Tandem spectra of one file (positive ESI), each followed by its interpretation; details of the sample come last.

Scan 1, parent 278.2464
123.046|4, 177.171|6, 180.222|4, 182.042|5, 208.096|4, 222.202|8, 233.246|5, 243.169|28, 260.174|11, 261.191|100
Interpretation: The ion is C18H32NO+. A better scan would help confirm this. Some main peaks are unassigned, so the spectrum may be mixed. tR 6.8 min.

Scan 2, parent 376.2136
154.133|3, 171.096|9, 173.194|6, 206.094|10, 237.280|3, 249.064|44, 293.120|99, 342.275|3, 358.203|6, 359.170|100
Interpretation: Ion formula probably C21H31ClN3O+. A better scan would help confirm this. Some main peaks are unassigned, so the spectrum may be mixed. tR 5.7 min.

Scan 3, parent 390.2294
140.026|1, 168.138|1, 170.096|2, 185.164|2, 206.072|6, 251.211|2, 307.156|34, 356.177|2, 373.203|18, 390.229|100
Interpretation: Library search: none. Tentative formulas, best first: C22H33ClN3O+ (90% of fragment height). Neutral losses: NH3 to 373.203. Small ions: 170.096 C12H12N+. tR 7.8 min.

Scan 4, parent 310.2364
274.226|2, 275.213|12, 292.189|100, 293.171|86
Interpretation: The ion is C18H32NO3+. A better scan would help confirm this. Some main peaks are unassigned, so the spectrum may be mixed. tR 7.3 min.

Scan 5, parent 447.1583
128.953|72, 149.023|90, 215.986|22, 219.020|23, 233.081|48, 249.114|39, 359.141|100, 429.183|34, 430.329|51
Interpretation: Ion formula probably C24H29Cl2N2O2+. Another ion of the same compound would help confirm this. tR 5.8 min.

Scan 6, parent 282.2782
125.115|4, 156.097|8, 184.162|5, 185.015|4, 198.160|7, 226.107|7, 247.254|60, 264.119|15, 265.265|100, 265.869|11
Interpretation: Ion formula probably C18H36NO+. Some main peaks are unassigned, so the spectrum may be mixed. tR 7.0 min.

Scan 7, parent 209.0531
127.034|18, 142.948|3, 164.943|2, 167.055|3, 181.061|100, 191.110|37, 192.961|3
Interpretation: Ion formula probably C12H12ClO+. The selected precursor is its M+2 isotope peak. tR 6.7 min.

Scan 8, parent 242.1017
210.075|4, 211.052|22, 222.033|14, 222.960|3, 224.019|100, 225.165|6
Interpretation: Ion formula probably C11H16NO5+. A better scan would help confirm this. Some main peaks are unassigned, so the spectrum may be mixed. tR 6.6 min.

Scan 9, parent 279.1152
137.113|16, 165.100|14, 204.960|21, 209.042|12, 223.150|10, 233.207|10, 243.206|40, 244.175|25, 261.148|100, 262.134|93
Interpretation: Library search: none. No formula scored well. tR 7.9 min.

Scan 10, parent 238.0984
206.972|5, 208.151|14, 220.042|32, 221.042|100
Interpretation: The ion is C13H17ClNO+. A better scan would help confirm this. Some main peaks are unassigned, so the spectrum may be mixed. tR 6.4 min.

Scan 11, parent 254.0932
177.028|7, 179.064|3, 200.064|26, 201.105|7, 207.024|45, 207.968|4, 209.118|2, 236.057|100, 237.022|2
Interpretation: The ion is C13H17ClNO2+. A better scan would help confirm this. Some main peaks are unassigned, so the spectrum may be mixed. tR 6.4 min.

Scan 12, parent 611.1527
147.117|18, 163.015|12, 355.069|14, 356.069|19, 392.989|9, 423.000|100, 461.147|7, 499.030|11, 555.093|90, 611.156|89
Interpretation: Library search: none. No formula scored well. Neutral losses: C4H8 to 555.093. Small ions: 147.117 C11H15+. tR 8.2 min.

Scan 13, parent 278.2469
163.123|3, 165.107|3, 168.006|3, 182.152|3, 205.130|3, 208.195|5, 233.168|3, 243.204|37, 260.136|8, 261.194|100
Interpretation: The ion is C18H32NO+. A better scan would help confirm this. Some main peaks are unassigned, so the spectrum may be mixed. tR 8.5 min.

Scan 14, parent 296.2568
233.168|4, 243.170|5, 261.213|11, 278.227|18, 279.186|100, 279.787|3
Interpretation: The ion is C18H34NO2+. A better scan would help confirm this. Some main peaks are unassigned, so the spectrum may be mixed. tR 6.5 min.

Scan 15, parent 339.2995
95.085|59 C7H11+, 107.085|35 C8H11+, 109.100|37 C8H13+, 121.101|26 C9H13+, 128.953|89, 135.116|29 C10H15+, 168.174|100 C11H22N+ (loss of C9H17NO2), 183.148|62 C10H19N2O+ (loss of C10H20O), 321.288|32 C20H37N2O+ (loss of H2O), 322.293|27
Interpretation: Ion formula probably C20H39N2O2+. tR 8.7 min.

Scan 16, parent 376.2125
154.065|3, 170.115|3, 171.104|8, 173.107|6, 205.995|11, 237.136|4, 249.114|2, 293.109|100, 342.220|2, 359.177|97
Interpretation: Ion formula probably C21H31ClN3O+. A better scan would help confirm this. tR 6.7 min.

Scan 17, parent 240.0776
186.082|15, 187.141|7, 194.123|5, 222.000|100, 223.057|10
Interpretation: The ion is C12H15ClNO2+. A better scan would help confirm this. Some main peaks are unassigned, so the spectrum may be mixed. tR 5.9 min.

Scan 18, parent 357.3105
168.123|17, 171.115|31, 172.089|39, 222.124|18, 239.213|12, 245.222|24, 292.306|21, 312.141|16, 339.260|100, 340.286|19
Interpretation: Ion formula probably C20H41N2O3+. A better scan would help confirm this. Some main peaks are unassigned, so the spectrum may be mixed. tR 6.9 min.

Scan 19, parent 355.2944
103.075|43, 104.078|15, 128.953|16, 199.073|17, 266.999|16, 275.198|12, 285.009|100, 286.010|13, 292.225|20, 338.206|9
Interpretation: Reads as siloxane background ion. tR 7.8 min.

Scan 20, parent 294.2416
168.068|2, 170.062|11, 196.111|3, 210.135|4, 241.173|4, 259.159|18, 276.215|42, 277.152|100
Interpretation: The ion is C18H32NO2+. A better scan would help confirm this. Some main peaks are unassigned, so the spectrum may be mixed. tR 7.6 min.

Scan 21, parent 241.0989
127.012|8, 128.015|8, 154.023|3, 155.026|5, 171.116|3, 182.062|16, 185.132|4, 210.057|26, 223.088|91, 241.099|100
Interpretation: Probably not a sample metabolite as such: iron adduct ion, FeC10H21N2O+. tR 7.0 min.

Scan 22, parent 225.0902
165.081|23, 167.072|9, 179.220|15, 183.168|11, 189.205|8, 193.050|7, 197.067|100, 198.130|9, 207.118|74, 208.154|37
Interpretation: The ion is C15H13O2+. A better scan would help confirm this. Some main peaks are unassigned, so the spectrum may be mixed. tR 8.7 min.

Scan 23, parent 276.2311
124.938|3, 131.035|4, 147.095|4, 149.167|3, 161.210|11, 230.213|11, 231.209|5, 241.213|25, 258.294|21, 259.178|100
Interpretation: The ion is C18H30NO+. A better scan would help confirm this. Some main peaks are unassigned, so the spectrum may be mixed. tR 6.3 min.

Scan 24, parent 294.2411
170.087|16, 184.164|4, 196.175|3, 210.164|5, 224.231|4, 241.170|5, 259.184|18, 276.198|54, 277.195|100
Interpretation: The ion is C18H32NO2+. A better scan would help confirm this. Some main peaks are unassigned, so the spectrum may be mixed. tR 6.6 min.

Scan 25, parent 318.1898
98.984|9, 113.059|100 C6H9O2+, 122.852|6, 143.159|6, 149.842|6, 149.960|6, 192.840|6, 206.072|9, 207.761|6, 280.788|7
Interpretation: Ion formula probably C15H28NO6+. A better scan would help confirm this. tR 7.3 min.

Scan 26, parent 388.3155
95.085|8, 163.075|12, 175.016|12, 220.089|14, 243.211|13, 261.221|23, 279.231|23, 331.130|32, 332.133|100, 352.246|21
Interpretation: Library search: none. No formula scored well. Small ions: 95.085 C7H11+. tR 8.3 min.

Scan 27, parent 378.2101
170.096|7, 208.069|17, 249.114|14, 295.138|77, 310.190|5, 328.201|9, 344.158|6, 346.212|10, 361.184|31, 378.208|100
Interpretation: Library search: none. No formula scored well. Neutral losses: NH3 to 361.184. Small ions: 170.096 C12H12N+. tR 7.1 min.

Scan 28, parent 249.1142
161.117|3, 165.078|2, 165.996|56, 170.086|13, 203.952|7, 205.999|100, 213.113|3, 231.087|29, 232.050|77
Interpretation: The ion is C14H18ClN2+. A better scan would help confirm this. Some main peaks are unassigned, so the spectrum may be mixed. tR 6.1 min.

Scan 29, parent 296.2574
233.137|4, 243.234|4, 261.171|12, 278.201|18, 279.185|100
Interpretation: Ion formula probably C18H34NO2+. Another ion of the same compound would help confirm this. Some main peaks are unassigned, so the spectrum may be mixed. tR 7.5 min.

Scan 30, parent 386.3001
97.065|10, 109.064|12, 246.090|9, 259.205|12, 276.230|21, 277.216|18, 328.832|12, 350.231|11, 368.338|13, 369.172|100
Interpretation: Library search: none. No formula scored well. Small ions: 97.065 C6H9O+. tR 7.0 min.

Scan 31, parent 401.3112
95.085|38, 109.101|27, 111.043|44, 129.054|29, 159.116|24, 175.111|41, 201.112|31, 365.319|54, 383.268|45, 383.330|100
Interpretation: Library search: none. No formula scored well. Small ions: 159.116 C12H15+, 129.054 C6H9O3+, 109.101 C8H13+, 95.085 C7H11+. tR 7.8 min.

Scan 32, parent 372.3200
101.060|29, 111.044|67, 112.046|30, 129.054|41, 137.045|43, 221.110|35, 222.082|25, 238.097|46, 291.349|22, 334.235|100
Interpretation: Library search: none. No formula scored well. Small ions: 137.045 C5H5N4O+, 111.044 C6H7O2+, 101.060 C5H9O2+. tR 6.8 min.

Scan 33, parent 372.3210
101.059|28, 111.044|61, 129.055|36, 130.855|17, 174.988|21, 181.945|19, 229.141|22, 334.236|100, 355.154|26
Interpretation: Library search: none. No formula scored well. Small ions: 129.055 C6H9O3+, 111.044 C6H7O2+, 101.059 C5H9O2+. tR 7.9 min.

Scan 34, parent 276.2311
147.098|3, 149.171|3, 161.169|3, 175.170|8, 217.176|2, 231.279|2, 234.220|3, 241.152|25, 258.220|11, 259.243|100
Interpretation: The ion is C18H30NO+. A better scan would help confirm this. Some main peaks are unassigned, so the spectrum may be mixed. tR 7.4 min.

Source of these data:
Source: Mus musculus
Mass spectrometer: LTQ Orbitrap Velos
Extract: MPLEx chloroform/methanol, lipid phase
Time: 4 days
Strain: C57BL/6J
Method: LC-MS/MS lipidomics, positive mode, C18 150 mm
Treatment: wild-type West Nile virus
Material: brain cortex
Title: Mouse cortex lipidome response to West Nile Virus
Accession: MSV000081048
